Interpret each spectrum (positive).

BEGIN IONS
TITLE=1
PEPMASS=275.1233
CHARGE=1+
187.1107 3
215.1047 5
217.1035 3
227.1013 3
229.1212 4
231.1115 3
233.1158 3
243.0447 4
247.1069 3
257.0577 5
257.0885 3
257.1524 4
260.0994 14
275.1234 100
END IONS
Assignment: No confident formula. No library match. Retention time: 0.7 min.

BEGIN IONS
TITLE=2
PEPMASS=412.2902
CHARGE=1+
85.0642 17 C5H9O+
87.0437 36 C4H7O2+
89.0593 95 C4H9O2+
127.0390 14 C6H7O3+
129.0906 61 C7H13O2+
133.0856 100 C6H13O3+
173.1172 20 C9H17O3+
177.1118 22 C8H17O4+
179.0005 10
334.1629 9
367.1537 9
367.2294 14
394.1852 14
395.1511 11
END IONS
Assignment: Tentative composition C19H42NO8+. Retention time: 4.6 min.

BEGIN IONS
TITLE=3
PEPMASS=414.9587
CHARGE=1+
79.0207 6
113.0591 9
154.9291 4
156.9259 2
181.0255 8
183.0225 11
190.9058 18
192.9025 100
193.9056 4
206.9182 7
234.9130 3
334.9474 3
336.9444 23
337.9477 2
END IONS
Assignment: Reads as inorganic or metal-containing ion. Retention time: 5.7 min.

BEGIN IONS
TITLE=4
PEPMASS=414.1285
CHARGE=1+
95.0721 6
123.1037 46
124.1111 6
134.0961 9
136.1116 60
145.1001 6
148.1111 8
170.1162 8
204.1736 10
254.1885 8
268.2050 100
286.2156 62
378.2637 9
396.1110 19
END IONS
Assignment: Fragments with one fitting formula: 148.1111 C10H14N+, 145.1001 C11H13+, 136.1116 C9H14N+, 134.0961 C9H12N+, 124.1111 C8H14N+. No confident formula. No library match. Retention time: 6.2 min.

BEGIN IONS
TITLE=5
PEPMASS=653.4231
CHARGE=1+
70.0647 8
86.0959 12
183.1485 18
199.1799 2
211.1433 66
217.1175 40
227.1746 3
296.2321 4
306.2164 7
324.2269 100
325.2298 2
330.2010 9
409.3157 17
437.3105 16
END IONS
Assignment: Fragments with one fitting formula: 86.0959 C5H12N+, 70.0647 C4H8N+. No confident formula. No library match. Retention time: 4.8 min.

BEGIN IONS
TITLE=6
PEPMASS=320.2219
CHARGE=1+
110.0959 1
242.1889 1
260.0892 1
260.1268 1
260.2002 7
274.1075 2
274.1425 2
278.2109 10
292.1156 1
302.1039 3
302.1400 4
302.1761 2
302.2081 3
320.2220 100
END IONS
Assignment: Likely formula C19H29NO3 ([M+H]+, ion C19H30NO3+). Retention time: 3.9 min.

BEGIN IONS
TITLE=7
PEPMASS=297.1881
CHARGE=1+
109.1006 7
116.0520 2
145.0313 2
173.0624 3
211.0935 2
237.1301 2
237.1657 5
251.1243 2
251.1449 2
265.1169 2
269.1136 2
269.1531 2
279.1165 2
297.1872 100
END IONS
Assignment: Neutral losses: C2H6O to 251.1449, C2H4O2 to 237.1657. Fragments with one fitting formula: 109.1006 C8H13+. No confident formula. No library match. Retention time: 4.5 min.

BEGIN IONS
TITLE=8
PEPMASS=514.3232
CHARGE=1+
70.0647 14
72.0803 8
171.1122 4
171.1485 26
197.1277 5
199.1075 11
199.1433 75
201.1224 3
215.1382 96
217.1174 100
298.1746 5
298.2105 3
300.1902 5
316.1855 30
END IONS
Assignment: Fragments with one fitting formula: 171.1485 C9H19N2O+, 72.0803 C4H10N+, 70.0647 C4H8N+. Formula candidates: C24H44N5O7+ (95% of fragment height). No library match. Retention time: 3.1 min.

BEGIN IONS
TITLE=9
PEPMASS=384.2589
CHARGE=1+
85.0643 17 C5H9O+
86.9857 5
87.0438 26 C4H7O2+
89.0592 60 C4H9O2+
129.0906 30 C7H13O2+
133.0853 67 C6H13O3+
173.1176 9
177.1116 15 C8H17O4+
219.2553 6
352.1726 6
366.1467 12
366.2314 4
367.2310 7 C17H35O8+ loss of NH3
384.2564 100 precursor
END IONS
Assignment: Tentatively C=CCOCCOCCOCCOCCOCCOCCOCCO (C17H34O8, [M+NH4]+). Likely class: Organooxygen compounds. Retention time: 4.6 min.
Structure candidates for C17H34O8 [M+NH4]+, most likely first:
- C=CCOCCOCCOCCOCCOCCOCCOCCO, p=0.62
- C=C(C)OCCOCCOCCOCCOCCOCCOCCO, p=0.07
- none of these, p=0.31

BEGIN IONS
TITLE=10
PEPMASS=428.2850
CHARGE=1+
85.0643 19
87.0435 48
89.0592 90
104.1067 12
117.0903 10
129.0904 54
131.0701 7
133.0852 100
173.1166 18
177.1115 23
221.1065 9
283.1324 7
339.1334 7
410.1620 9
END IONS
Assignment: Formula candidates: C19H42NO9+ (72% of fragment height). Assuming C19H42NO9+: peaks explained: 177.1115 C8H17O4+, 173.1166 C9H17O3+, 133.0852 C6H13O3+, 131.0701 C6H11O3+, 129.0904 C7H13O2+, 117.0903 C6H13O2+, 89.0592 C4H9O2+, 87.0435 C4H7O2+, 85.0643 C5H9O+. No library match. Retention time: 4.8 min.

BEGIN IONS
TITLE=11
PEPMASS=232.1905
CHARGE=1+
88.0751 100 C4H10NO+ loss of C8H16O2
106.0857 20 C4H12NO2+ loss of C8H14O
136.0302 8
160.0302 12
171.1373 93 C10H19O2+ loss of C2H7NO
172.0745 10
184.0303 7
188.0248 9
192.0201 8
196.0300 11
212.0250 12
216.0199 5
217.0998 7
220.0302 19
END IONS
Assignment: Likely formula C12H25NO3 ([M+H]+, ion C12H26NO3+). This scan alone may not settle the call. Retention time: 5.2 min.
Structure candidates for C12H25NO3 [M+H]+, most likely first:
- N,N-bis(2-hydroxyethyl)octanamide, CCCCCCCC(=O)N(CCO)CCO, p=0.35
- none of these, p=0.65

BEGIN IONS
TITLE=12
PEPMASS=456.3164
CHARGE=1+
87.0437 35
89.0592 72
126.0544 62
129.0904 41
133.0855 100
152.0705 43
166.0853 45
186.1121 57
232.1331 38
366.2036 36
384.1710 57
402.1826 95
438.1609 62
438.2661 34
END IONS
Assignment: Fragments with one fitting formula: 133.0855 C6H13O3+, 129.0904 C7H13O2+, 126.0544 C6H8NO2+, 89.0592 C4H9O2+, 87.0437 C4H7O2+. Often a marker: 133.0855 (polyethylene glycol unit), 89.0592 (polyethylene glycol unit); isomers are possible. No confident formula. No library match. Retention time: 4.8 min.

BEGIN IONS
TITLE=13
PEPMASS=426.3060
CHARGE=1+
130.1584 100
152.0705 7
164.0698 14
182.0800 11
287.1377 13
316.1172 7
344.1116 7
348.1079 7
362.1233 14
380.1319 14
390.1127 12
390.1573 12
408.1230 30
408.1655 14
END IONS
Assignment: Fragments with one fitting formula: 130.1584 C8H20N+. No confident formula. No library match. Retention time: 2.7 min.

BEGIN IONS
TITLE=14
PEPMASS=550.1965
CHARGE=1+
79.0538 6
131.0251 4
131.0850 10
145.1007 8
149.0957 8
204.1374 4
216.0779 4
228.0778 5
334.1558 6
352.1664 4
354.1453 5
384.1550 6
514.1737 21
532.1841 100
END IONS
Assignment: Neutral losses: H2O to 532.1841, 2 H2O to 514.1737. Formula candidates: C32H28N3O6+ (93% of fragment height); C25H38Cl2NO8+ (100% of fragment height). Assuming C32H28N3O6+: fragments: 532.1841 C32H26N3O5+, 514.1737 C32H24N3O4+, 149.0957 C10H13O+, 145.1007 C11H13+, 131.0850 C10H11+, 79.0538 C6H7+. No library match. Retention time: 4.9 min.

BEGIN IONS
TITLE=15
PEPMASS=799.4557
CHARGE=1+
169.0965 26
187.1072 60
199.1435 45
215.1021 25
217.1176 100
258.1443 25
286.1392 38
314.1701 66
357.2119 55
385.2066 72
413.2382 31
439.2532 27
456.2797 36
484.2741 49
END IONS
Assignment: Fragments with one fitting formula: 169.0965 C8H13N2O2+. No confident formula. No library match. Retention time: 3.6 min.

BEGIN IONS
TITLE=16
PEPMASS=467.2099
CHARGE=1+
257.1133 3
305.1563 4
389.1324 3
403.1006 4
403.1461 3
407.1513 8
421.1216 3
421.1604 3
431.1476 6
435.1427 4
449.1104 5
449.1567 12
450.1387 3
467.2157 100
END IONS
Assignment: Neutral losses: C6H10O5 to 305.1563. No confident formula. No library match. Retention time: 2.5 min.

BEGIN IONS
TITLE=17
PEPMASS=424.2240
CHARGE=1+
125.0591 2
126.0544 3
152.0700 6 C8H10NO2+
166.0854 3
200.0731 2
216.1376 2
234.1480 23 C14H20NO2+ loss of C9H15ClO2
264.1941 2
277.1537 3
343.1516 2
361.1633 3
388.2064 9
406.2136 100 C23H33ClNO3+ loss of H2O
424.2203 21 precursor
END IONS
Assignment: Likely formula C23H34ClNO4 ([M+H]+, ion C23H35ClNO4+). This scan alone may not settle the call. Retention time: 5.3 min.

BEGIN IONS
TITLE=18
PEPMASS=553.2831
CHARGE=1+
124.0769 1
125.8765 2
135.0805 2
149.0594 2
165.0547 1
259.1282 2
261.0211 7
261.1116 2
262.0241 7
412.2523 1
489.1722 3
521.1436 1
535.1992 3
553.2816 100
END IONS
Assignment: Composition C23H46NaO13+; not identified further. Another ion of the same compound would help confirm this. Retention time: 4.5 min.

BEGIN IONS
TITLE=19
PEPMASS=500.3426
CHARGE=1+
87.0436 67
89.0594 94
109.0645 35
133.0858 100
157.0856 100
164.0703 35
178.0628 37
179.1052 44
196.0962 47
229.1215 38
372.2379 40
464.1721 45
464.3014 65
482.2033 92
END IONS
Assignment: Fragments with one fitting formula: 157.0856 C8H13O3+, 133.0858 C6H13O3+, 109.0645 C7H9O+, 89.0594 C4H9O2+, 87.0436 C4H7O2+. Often a marker: 133.0858 (polyethylene glycol unit), 89.0594 (polyethylene glycol unit); isomers are possible. No confident formula. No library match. Retention time: 5.0 min.

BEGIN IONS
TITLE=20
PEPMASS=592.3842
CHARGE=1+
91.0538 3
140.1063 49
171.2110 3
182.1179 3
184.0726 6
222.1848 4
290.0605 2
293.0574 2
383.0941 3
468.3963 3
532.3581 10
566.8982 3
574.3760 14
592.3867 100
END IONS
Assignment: Fragments with one fitting formula: 140.1063 C8H14NO+, 91.0538 C7H7+. No confident formula. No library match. Retention time: 6.0 min.

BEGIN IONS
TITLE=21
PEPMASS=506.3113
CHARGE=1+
110.0959 100 C7H12N+
378.2646 1
488.2036 1
488.3032 3
506.3167 12
END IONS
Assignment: Tentative composition C28H44NO7+. Retention time: 5.5 min.
Structure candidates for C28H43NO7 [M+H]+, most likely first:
- CC(=O)OC(C)C=CC(=O)NC1CC(C)C(CC=C(C)C=CC2OC(C)(C)CC3(CO3)C2O)OC1C, p=0.13
- none of these, p=0.87

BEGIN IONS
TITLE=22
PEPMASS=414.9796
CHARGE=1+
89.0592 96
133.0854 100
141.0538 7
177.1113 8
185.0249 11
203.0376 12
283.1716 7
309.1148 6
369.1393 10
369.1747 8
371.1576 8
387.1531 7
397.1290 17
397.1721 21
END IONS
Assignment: Fragments with one fitting formula: 141.0538 C7H9O3+, 133.0854 C6H13O3+, 89.0592 C4H9O2+. Often a marker: 133.0854 (polyethylene glycol unit), 89.0592 (polyethylene glycol unit); isomers are possible. No confident formula. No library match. Retention time: 3.8 min.

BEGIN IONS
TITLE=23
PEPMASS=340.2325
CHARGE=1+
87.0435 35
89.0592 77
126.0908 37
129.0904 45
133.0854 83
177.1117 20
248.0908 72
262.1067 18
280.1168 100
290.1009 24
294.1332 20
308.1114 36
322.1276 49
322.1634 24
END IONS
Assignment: Tentative composition C15H34NO7+. Retention time: 4.4 min.

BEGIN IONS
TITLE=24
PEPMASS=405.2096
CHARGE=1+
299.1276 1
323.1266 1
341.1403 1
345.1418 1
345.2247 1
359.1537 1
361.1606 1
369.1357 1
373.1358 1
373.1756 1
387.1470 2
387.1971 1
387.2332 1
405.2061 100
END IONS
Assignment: Tentative composition C17H34NaO9+. Another ion of the same compound would help confirm this. Retention time: 4.5 min.

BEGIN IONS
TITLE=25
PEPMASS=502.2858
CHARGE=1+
89.0590 10 C4H9O2+
103.0384 40 C4H7O3+
103.0747 6 C5H11O2+
113.0588 10 C6H9O2+
117.0541 100 C5H9O3+
133.0851 11 C6H13O3+
147.0646 8 C6H11O4+
159.0639 8 C7H11O4+
161.0798 18 C7H13O4+
303.1314 6
456.1691 6
466.1920 7
484.1514 15
484.2144 13
END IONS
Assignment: Likely formula C21H40O12 ([M+NH4]+, ion C21H44NO12+). This scan alone may not settle the call. Retention time: 4.2 min.

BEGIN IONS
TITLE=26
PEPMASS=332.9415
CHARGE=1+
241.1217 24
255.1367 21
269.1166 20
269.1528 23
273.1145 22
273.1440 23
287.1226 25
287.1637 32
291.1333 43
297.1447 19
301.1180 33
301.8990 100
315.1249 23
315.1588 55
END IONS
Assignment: Neutral losses: CH5N to 301.8990. No confident formula. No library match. Retention time: 5.2 min.

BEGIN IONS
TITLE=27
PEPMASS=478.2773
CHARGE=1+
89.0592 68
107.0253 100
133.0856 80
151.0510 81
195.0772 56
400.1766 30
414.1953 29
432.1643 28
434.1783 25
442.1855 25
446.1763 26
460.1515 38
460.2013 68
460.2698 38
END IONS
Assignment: Fragments with one fitting formula: 133.0856 C6H13O3+, 89.0592 C4H9O2+. Often a marker: 133.0856 (polyethylene glycol unit), 89.0592 (polyethylene glycol unit); isomers are possible. No confident formula. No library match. Retention time: 4.8 min.

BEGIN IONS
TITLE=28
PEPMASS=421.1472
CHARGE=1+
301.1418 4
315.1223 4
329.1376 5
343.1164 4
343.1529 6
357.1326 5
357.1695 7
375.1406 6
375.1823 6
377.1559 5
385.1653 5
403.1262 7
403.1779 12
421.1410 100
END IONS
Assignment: Neutral losses: CO2 to 377.1559, CH2O2 to 375.1406. No confident formula. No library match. Retention time: 4.9 min.

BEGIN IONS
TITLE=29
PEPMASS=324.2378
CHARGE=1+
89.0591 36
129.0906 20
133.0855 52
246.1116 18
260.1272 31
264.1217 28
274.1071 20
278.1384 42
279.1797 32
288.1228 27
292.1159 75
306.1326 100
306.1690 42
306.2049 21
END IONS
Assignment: Neutral losses: C2H7N to 279.1797. Fragments with one fitting formula: 133.0855 C6H13O3+, 89.0591 C4H9O2+. Often a marker: 133.0855 (polyethylene glycol unit), 89.0591 (polyethylene glycol unit); isomers are possible. No confident formula. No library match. Retention time: 4.1 min.

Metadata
Source given for the study: environmental samples
Mass spectrometer: LTQ Orbitrap Elite
Study design: Coastal water and aerosol samples were collected near a sewage-polluted river mouth and at a reference site to test whether coastal water pollution transfers to air in sea spray aerosol. Non-targeted LC-MS/MS was used to find chemical links between polluted water and aerosol.
Material: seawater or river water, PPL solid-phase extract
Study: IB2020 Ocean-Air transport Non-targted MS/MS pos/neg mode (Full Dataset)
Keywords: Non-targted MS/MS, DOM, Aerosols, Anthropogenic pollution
